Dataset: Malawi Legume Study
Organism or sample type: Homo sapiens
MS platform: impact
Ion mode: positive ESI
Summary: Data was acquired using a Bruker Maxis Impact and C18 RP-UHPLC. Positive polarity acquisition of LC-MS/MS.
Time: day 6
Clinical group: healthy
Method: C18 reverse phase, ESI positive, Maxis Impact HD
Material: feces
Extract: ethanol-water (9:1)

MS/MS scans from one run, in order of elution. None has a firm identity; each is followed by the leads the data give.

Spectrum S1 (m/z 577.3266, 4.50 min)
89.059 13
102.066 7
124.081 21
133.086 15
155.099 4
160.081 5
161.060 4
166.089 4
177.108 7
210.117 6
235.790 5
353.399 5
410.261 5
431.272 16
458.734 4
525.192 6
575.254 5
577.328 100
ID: Low-mass fragments fit 89.059 C4H9O2+. Possible markers: 89.059 (polyethylene glycol unit). Formula: undetermined. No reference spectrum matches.

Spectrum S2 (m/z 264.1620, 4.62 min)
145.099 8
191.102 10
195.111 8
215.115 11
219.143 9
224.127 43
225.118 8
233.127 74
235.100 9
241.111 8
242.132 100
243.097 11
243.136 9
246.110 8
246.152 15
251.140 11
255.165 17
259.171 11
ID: Mass differences fit H2O to 246.152. Formula: undetermined. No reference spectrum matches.

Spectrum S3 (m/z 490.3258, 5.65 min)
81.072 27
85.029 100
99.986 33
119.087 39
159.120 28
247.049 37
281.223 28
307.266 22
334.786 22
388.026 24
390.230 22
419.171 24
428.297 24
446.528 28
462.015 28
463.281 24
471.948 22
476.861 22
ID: Low-mass fragments fit 85.029 C4H5O2+. Candidate ion formulas, none certain: C23H50NNaO6P+ 0.31. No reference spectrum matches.

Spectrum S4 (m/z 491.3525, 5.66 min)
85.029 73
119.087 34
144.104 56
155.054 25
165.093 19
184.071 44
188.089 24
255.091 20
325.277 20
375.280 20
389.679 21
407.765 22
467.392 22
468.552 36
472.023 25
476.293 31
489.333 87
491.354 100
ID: Low-mass fragments fit 85.029 C4H5O2+. Formula: undetermined. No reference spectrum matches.

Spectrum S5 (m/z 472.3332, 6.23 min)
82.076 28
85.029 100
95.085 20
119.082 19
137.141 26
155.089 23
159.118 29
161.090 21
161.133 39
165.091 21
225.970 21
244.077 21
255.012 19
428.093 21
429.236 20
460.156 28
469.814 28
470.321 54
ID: Low-mass fragments fit 161.133 C12H17+, 85.029 C4H5O2+. Formula: undetermined. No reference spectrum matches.
